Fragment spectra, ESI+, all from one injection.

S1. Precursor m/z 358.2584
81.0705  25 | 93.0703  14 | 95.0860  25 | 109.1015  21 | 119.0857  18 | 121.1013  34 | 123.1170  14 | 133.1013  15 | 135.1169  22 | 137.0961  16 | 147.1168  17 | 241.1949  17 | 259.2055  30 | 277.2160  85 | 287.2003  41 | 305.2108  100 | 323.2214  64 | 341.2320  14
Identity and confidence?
Ion C19H36NO5+, likely [M+NH4]+ of C19H32O5; structure open. RT = 555 s.
Fragment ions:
- 81.0705: C6H9+
- 93.0703: C7H9+
- 95.0860: C7H11+
- 109.1015: C8H13+
- 119.0857: C9H11+
- 123.1170: C9H15+
- 135.1169: C10H15+
- 137.0961: C9H13O+
- 147.1168: C11H15+
- 241.1949: C18H25+ loss of CH11NO5
- 259.2055: C18H27O+ loss of CH9NO4
- 277.2160: C18H29O2+ loss of CH7NO3
- 287.2003: C19H27O2+ loss of H9NO3

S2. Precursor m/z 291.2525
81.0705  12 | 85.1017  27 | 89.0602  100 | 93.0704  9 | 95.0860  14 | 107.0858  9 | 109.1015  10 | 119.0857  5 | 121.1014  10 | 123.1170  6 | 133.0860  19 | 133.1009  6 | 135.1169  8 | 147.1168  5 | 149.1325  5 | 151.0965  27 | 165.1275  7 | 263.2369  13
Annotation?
Ion C16H35O4+, likely [M+H]+ of C16H34O4; structure open. Likely class: Organooxygen compounds. A better scan would help confirm this. RT = 621 s.
Fragment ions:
- 81.0705: C6H9+
- 85.1017: C6H13+
- 93.0704: C7H9+ loss of C9H26O4
- 95.0860: C7H11+ loss of C9H24O4
- 107.0858: C8H11+ loss of C8H24O4
- 109.1015: C8H13+ loss of C8H22O4
- 119.0857: C9H11+ loss of C7H24O4
- 123.1170: C9H15+ loss of C7H20O4
- 135.1169: C10H15+ loss of C6H20O4
- 147.1168: C11H15+ loss of C5H20O4
- 149.1325: C11H17+ loss of C5H18O4
- 151.0965: C6H15O4+ loss of C10H20
Possible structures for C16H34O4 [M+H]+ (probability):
- 0.44 2-[2-(2-decoxyethoxy)ethoxy]ethanol, CCCCCCCCCCOCCOCCOCCO
- 0.06 2-[2-[2-(8-methylnonoxy)ethoxy]ethoxy]ethanol, CC(C)CCCCCCCOCCOCCOCCO
- 0.03 2-[2-[2-(3-methylnonoxy)ethoxy]ethoxy]ethanol, CCCCCCC(C)CCOCCOCCOCCO
- 0.47 not listed

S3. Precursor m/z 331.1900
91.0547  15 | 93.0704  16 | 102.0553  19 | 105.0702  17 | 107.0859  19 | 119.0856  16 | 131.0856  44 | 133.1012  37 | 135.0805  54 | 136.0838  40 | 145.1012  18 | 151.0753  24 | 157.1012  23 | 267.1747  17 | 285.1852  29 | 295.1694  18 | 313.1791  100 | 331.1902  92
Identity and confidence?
Composition C20H27O4+; not identified further. RT = 430 s.
Fragment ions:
- 91.0547: C7H7+
- 93.0704: C7H9+
- 105.0702: C8H9+
- 107.0859: C8H11+
- 119.0856: C9H11+
- 131.0856: C10H11+
- 135.0805: C9H11O+ loss of C11H16O3
- 145.1012: C11H13+ loss of C9H14O4
- 151.0753: C9H11O2+ loss of C11H16O2
- 157.1012: C12H13+ loss of C8H14O4
- 267.1747: C19H23O+ loss of CH2O2 + H2O
- 285.1852: C19H25O2+ loss of CH2O2
- 295.1694: C20H23O2+ loss of 2 H2O
- 331.1902: C20H27O4+ precursor

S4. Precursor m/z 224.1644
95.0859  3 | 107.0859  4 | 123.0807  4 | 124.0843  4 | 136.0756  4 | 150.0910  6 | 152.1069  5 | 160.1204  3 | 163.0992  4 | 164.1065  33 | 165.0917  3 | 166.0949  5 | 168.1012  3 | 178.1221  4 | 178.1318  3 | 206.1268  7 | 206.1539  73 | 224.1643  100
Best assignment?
Tentative composition C13H22NO2+. Another ion of the same compound would help confirm this. RT = 400 s.
Fragment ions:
- 95.0859: C7H11+ loss of C6H11NO2
- 107.0859: C8H11+ loss of C5H11NO2
- 123.0807: C8H11O+ loss of C5H11NO
- 150.0910: C9H12NO+ loss of C4H10O
- 152.1069: C9H14NO+ loss of C4H8O
- 164.1065: C10H14NO+ loss of C3H8O
- 165.0917: C10H13O2+ loss of C3H9N
- 206.1539: C13H20NO+ loss of H2O
- 224.1643: C13H22NO2+ precursor

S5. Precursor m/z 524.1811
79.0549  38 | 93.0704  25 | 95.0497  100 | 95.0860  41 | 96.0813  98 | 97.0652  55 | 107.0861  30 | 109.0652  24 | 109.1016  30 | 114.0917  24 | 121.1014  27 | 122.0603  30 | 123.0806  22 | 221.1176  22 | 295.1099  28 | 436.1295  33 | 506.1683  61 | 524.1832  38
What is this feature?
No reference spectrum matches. Formula: undetermined. By mass alone: 123.0806 C8H11O+, 122.0603 C7H8NO+, 114.0917 C6H12NO+, 109.1016 C8H13+, 109.0652 C7H9O+, 107.0861 C8H11+, 97.0652 C6H9O+, 96.0813 C6H10N+, 95.0860 C7H11+, 95.0497 C6H7O+, 93.0704 C7H9+, 79.0549 C6H7+. RT = 497 s

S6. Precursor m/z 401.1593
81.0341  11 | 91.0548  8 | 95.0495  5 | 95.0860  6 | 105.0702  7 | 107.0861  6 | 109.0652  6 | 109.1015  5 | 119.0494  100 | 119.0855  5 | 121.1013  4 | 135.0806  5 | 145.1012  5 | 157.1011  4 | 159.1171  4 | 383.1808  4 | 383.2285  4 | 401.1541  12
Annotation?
Ion C22H25O7+, likely [M+H]+ of C22H24O7; structure open. RT = 472 s.
Fragment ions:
- 81.0341: C5H5O+
- 91.0548: C7H7+
- 95.0495: C6H7O+
- 95.0860: C7H11+
- 105.0702: C8H9+
- 107.0861: C8H11+
- 109.0652: C7H9O+
- 109.1015: C8H13+
- 119.0494: C8H7O+
- 119.0855: C9H11+
- 135.0806: C9H11O+
- 145.1012: C11H13+
- 157.1011: C12H13+
- 159.1171: C12H15+
Possible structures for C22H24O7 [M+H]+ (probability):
- 0.14 Cc1ccc(C(=O)OCC2OC(O)C(C)(O)C2OC(=O)c2ccc(C)cc2)cc1
- 0.05 COC(C1CC=CC(=O)O1)C1CC1C(=O)C(C)OC(=O)C=Cc1ccc(O)cc1
- 0.81 not listed

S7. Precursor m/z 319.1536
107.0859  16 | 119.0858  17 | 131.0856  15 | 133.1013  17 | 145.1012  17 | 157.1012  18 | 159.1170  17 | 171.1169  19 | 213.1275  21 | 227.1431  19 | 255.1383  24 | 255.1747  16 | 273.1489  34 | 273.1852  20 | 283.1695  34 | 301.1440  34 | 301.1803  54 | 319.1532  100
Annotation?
Composition C18H23O5+; not identified further. RT = 389 s.
Fragment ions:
- 107.0859: C8H11+
- 119.0858: C9H11+
- 131.0856: C10H11+ loss of C8H12O5
- 145.1012: C11H13+ loss of C7H10O5
- 157.1012: C12H13+ loss of C6H10O5
- 159.1170: C12H15+ loss of C6H8O5
- 171.1169: C13H15+ loss of C5H8O5
- 213.1275: C15H17O+ loss of C3H6O4
- 227.1431: C16H19O+ loss of C2H4O4
- 255.1383: C17H19O2+ loss of CH2O2 + H2O
- 273.1489: C17H21O3+ loss of CH2O2
- 301.1440: C18H21O4+ loss of H2O
- 319.1532: C18H23O5+ precursor

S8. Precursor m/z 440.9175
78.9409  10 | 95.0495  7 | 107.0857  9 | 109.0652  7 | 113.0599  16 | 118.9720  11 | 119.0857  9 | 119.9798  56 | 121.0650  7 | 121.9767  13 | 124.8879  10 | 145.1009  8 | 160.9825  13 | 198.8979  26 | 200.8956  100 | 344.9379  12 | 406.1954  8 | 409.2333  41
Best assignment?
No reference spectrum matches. Formula: undetermined. By mass alone: 121.0650 C8H9O+, 119.0857 C9H11+, 113.0599 C6H9O2+, 109.0652 C7H9O+, 107.0857 C8H11+, 95.0495 C6H7O+. RT = 411 s

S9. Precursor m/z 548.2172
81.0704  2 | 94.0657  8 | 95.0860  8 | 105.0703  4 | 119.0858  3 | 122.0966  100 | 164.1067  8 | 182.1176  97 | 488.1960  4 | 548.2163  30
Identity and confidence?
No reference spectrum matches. Ranked ion formulas (unconfirmed): C24H40NO9P2+ (92% of fragment height); C33H30N3O5+ (88% of fragment height); C20H38NO16+ (88% of fragment height). By mass alone: 122.0966 C8H12N+, 95.0860 C7H11+, 94.0657 C6H8N+. RT = 475 s

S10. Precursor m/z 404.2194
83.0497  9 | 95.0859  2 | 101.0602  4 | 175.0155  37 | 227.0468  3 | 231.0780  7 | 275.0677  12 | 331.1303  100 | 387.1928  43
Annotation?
Reads as metal adduct ion. RT = 572 s

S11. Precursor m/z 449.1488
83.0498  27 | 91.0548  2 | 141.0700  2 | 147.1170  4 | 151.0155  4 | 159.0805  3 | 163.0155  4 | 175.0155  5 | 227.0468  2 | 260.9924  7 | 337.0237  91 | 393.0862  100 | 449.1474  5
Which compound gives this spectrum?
Tentatively CC(C)(C)c1ccc(OP2(=O)OCC3(COP(=O)(O)OC3)CO2)c(C(C)(C)C)c1 (C19H30O8P2, [M+H]+). RT = 500 s.
Fragment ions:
- 83.0498: C5H7O+
- 147.1170: C11H15+
- 163.0155: C5H8O4P+
- 175.0155: C6H8O4P+
- 260.9924: C5H11O8P2+ loss of C14H20
- 337.0237: C11H15O8P2+ loss of C8H16
- 393.0862: C15H23O8P2+ loss of C4H8
- 449.1474: C19H31O8P2+ precursor
Possible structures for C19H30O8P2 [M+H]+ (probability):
- 0.50 CC(C)(C)c1ccc(OP2(=O)OCC3(COP(=O)(O)OC3)CO2)c(C(C)(C)C)c1
- 0.50 not listed

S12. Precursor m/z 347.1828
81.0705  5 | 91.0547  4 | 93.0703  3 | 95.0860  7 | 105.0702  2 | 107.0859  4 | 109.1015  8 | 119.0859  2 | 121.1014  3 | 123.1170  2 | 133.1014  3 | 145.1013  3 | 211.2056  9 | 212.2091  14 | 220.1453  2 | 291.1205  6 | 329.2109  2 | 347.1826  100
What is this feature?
Ion C18H28NaO5+, likely [M+Na]+ of C18H28O5; structure open. Another ion of the same compound would help confirm this. RT = 604 s.
Fragment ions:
- 81.0705: C6H9+
- 91.0547: C7H7+
- 93.0703: C7H9+
- 95.0860: C7H11+
- 105.0702: C8H9+
- 107.0859: C8H11+
- 109.1015: C8H13+
- 119.0859: C9H11+
- 123.1170: C9H15+
- 145.1013: C11H13+
- 211.2056: C14H27O+ loss of C4HNaO4
- 220.1453: C14H20O2+•
- 291.1205: C14H20NaO5+ loss of C4H8
- 347.1826: C18H28NaO5+ precursor

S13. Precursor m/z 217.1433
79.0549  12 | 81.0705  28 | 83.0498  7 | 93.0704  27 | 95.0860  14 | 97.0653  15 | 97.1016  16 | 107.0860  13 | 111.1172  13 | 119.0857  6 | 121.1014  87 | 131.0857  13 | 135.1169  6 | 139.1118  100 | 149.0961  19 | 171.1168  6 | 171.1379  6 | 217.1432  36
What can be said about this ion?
[M+H]+ of C11H20O4; probably 10-Methoxy-10-oxodecanoic acid, COC(=O)CCCCCCCCC(=O)O or a near isomer. RT = 481 s.
Fragment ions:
- 79.0549: C6H7+ loss of C5H14O4
- 81.0705: C6H9+ loss of C5H12O4
- 83.0498: C5H7O+ loss of C6H14O3
- 93.0704: C7H9+ loss of C4H12O4
- 95.0860: C7H11+ loss of C4H10O4
- 97.0653: C6H9O+ loss of C5H12O3
- 97.1016: C7H13+ loss of C4H8O4
- 107.0860: C8H11+ loss of C3H10O4
- 111.1172: C8H15+ loss of C3H6O4
- 119.0857: C9H11+ loss of C2H10O4
- 131.0857: C10H11+ loss of CH10O4
- 135.1169: C10H15+ loss of CH6O4
- 139.1118: C9H15O+ loss of C2H6O3
- 149.0961: C10H13O+ loss of CH8O3
- 171.1379: C10H19O2+ loss of CH2O2
- 217.1432: C11H21O4+ precursor
Possible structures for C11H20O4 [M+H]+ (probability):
- 0.37 10-Methoxy-10-oxodecanoic acid, COC(=O)CCCCCCCCC(=O)O
- 0.05 Undecanedioic acid, O=C(O)CCCCCCCCCC(=O)O
- 0.58 not listed

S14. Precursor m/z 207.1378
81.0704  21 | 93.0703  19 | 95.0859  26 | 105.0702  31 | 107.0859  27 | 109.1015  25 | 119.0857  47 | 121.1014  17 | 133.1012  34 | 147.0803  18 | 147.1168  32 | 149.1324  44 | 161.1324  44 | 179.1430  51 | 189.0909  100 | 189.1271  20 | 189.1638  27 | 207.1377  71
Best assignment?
Composition C13H19O2+; not identified further. RT = 563 s.
Fragment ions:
- 81.0704: C6H9+ loss of C7H10O2
- 93.0703: C7H9+ loss of C6H10O2
- 95.0859: C7H11+ loss of C6H8O2
- 105.0702: C8H9+ loss of C5H10O2
- 107.0859: C8H11+ loss of C5H8O2
- 109.1015: C8H13+ loss of C5H6O2
- 119.0857: C9H11+ loss of C4H8O2
- 147.0803: C10H11O+ loss of C3H8O
- 147.1168: C11H15+ loss of C2H4O2
- 149.1324: C11H17+ loss of C2H2O2
- 161.1324: C12H17+ loss of CH2O2
- 179.1430: C12H19O+ loss of CO
- 189.1271: C13H17O+ loss of H2O
- 207.1377: C13H19O2+ precursor

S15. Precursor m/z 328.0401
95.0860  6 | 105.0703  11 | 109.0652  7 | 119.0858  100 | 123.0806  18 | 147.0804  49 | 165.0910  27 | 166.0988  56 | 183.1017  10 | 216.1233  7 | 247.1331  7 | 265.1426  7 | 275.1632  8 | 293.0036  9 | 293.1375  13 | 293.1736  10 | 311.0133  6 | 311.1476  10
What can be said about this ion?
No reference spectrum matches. Ranked ion formulas (unconfirmed): C14H15ClNO4S+ (66% of fragment height). By mass alone: 123.0806 C8H11O+, 119.0858 C9H11+, 109.0652 C7H9O+, 105.0703 C8H9+, 95.0860 C7H11+. RT = 411 s

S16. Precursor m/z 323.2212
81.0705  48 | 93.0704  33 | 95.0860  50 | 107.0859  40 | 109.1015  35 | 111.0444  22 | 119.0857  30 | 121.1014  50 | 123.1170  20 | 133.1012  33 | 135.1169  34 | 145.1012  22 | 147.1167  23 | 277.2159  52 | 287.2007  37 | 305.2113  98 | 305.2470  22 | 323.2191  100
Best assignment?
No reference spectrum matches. Formula: undetermined. Neutral losses: H2O to 305.2113, 2 H2O to 287.2007, CH2O2 to 277.2159. By mass alone: 147.1167 C11H15+, 145.1012 C11H13+, 135.1169 C10H15+, 123.1170 C9H15+, 119.0857 C9H11+, 111.0444 C6H7O2+, 109.1015 C8H13+, 107.0859 C8H11+, 95.0860 C7H11+, 93.0704 C7H9+, 81.0705 C6H9+. RT = 586 s

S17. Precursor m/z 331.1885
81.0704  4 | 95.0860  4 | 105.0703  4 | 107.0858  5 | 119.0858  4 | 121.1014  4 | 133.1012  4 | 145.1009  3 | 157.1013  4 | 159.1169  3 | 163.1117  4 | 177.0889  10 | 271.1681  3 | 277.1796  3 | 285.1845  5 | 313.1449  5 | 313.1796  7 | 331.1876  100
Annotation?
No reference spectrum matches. Formula: undetermined. Neutral losses: H2O to 313.1796, CH2O2 to 285.1845, C2H4O2 to 271.1681. By mass alone: 163.1117 C11H15O+, 159.1169 C12H15+, 119.0858 C9H11+, 107.0858 C8H11+, 105.0703 C8H9+, 95.0860 C7H11+, 81.0704 C6H9+. RT = 470 s

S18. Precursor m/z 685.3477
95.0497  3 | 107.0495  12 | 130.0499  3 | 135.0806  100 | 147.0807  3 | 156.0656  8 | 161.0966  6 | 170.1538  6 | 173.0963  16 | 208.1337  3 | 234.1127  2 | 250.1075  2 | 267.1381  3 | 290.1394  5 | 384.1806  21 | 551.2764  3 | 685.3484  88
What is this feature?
Ion C40H49N2O8+, likely [M+H]+ of C40H48N2O8; structure open. Likely class: Benzene and substituted derivatives. RT = 519 s.
Fragment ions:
- 107.0495: C7H7O+
- 135.0806: C9H11O+
- 156.0656: C7H10NO3+
- 161.0966: C11H13O+
- 170.1538: C10H20NO+
- 173.0963: C12H13O+
- 290.1394: C16H20NO4+
- 384.1806: C22H26NO5+
- 685.3484: C40H49N2O8+ precursor
Possible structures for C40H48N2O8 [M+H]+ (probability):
- 0.22 CC(C)(c1ccc(O)cc1)c1ccc(OCC(O)CNC(=O)CCC(=O)NCC(O)COc2ccc(C(C)(C)c3ccc(O)cc3)cc2)cc1 (in silico)
- 0.78 not listed

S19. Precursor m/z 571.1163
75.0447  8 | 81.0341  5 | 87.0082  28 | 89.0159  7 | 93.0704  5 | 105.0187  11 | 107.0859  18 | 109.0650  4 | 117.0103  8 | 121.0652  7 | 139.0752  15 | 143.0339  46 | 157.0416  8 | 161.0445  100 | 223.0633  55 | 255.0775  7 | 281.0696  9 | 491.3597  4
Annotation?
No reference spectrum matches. Ranked ion formulas (unconfirmed): C19H28N2O16P+ (94% of fragment height). By mass alone: 143.0339 C6H7O4+, 121.0652 C8H9O+, 107.0859 C8H11+, 105.0187 C3H5O4+, 87.0082 C3H3O3+, 75.0447 C3H7O2+. RT = 482 s

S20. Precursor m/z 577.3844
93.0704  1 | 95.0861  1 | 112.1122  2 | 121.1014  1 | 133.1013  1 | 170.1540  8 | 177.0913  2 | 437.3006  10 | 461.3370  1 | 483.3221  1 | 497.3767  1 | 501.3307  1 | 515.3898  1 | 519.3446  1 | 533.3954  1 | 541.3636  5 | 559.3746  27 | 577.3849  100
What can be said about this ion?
Tentative composition C32H53N2O7+. RT = 483 s.
Fragment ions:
- 112.1122: C7H14N+
- 170.1540: C10H20NO+
- 177.0913: C11H13O2+
- 541.3636: C32H49N2O5+ loss of 2 H2O
- 559.3746: C32H51N2O6+ loss of H2O
- 577.3849: C32H53N2O7+ precursor

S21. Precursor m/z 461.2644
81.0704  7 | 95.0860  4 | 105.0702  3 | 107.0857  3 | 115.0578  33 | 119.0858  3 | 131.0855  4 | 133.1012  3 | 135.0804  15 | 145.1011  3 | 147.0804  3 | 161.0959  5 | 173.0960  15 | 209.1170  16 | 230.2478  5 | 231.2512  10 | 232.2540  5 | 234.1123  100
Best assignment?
Ion C25H37N2O6+, likely [M+NH4]+ of C25H33NO6; structure open. A better scan would help confirm this. RT = 568 s.
Fragment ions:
- 81.0704: C6H9+
- 135.0804: C9H11O+
- 161.0959: C11H13O+
- 173.0960: C12H13O+
- 209.1170: C12H17O3+
- 234.1123: C13H16NO3+
Possible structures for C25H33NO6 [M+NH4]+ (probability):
- 0.16 CC(C)OCC(O)COc1ccc(C(C)(C)c2ccc(OCC3CNC(=O)O3)cc2)cc1 (in silico)
- 0.84 not listed

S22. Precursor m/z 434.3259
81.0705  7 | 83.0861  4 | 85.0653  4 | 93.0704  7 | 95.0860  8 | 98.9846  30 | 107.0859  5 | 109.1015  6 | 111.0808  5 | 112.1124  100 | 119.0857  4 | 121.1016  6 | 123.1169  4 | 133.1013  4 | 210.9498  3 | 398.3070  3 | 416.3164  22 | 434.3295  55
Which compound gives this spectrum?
Ion C26H44NO4+, likely [M+H]+ of C26H43NO4; structure open. A better scan would help confirm this. RT = 602 s.
Fragment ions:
- 81.0705: C6H9+
- 85.0653: C5H9O+
- 93.0704: C7H9+
- 95.0860: C7H11+
- 107.0859: C8H11+
- 109.1015: C8H13+
- 111.0808: C7H11O+
- 112.1124: C7H14N+
- 416.3164: C26H42NO3+ loss of H2O
- 434.3295: C26H44NO4+ precursor

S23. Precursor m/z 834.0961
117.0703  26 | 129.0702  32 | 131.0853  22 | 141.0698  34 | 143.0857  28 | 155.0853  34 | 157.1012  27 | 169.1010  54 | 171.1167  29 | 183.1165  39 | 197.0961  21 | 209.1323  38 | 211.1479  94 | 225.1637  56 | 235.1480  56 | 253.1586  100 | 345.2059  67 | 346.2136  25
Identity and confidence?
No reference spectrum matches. Formula: undetermined. By mass alone: 157.1012 C12H13+, 143.0857 C11H11+, 141.0698 C11H9+, 129.0702 C10H9+, 117.0703 C9H9+. RT = 568 s

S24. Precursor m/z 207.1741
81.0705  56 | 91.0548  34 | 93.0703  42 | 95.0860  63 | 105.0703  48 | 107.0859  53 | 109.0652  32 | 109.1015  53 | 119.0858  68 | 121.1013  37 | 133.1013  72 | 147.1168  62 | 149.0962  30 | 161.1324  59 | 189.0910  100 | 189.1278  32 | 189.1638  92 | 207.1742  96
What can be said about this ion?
Composition C14H23O+; not identified further. RT = 560 s.
Fragment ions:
- 81.0705: C6H9+ loss of C8H14O
- 91.0548: C7H7+ loss of C7H16O
- 93.0703: C7H9+ loss of C7H14O
- 95.0860: C7H11+ loss of C7H12O
- 105.0703: C8H9+ loss of C6H14O
- 107.0859: C8H11+ loss of C6H12O
- 109.0652: C7H9O+ loss of C7H14
- 109.1015: C8H13+ loss of C6H10O
- 119.0858: C9H11+ loss of C5H12O
- 147.1168: C11H15+ loss of C3H8O
- 149.0962: C10H13O+ loss of C4H10
- 161.1324: C12H17+ loss of C2H6O
- 189.1638: C14H21+ loss of H2O
- 207.1742: C14H23O+ precursor

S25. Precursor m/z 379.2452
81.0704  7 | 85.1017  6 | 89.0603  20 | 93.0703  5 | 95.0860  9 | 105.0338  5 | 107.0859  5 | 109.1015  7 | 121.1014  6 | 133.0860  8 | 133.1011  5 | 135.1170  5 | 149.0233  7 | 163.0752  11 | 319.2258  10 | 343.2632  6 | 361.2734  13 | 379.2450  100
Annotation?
Tentative composition C20H36NaO5+. Another ion of the same compound would help confirm this. RT = 619 s.
Fragment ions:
- 81.0704: C6H9+
- 85.1017: C6H13+
- 93.0703: C7H9+
- 95.0860: C7H11+
- 105.0338: C7H5O+
- 107.0859: C8H11+
- 109.1015: C8H13+
- 135.1170: C10H15+
- 163.0752: C10H11O2+
- 319.2258: C18H32NaO3+ loss of C2H4O2
- 379.2450: C20H36NaO5+ precursor

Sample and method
Source given for the study: environmental samples
MS platform: Q Exactive
Material: seawater extracted on PPL resin
Dose: 1 ng
Storage ph: 2
Time: 20 h
Setting: coastal seawater pier
Treatment: xenobiotic mix spike
Dataset: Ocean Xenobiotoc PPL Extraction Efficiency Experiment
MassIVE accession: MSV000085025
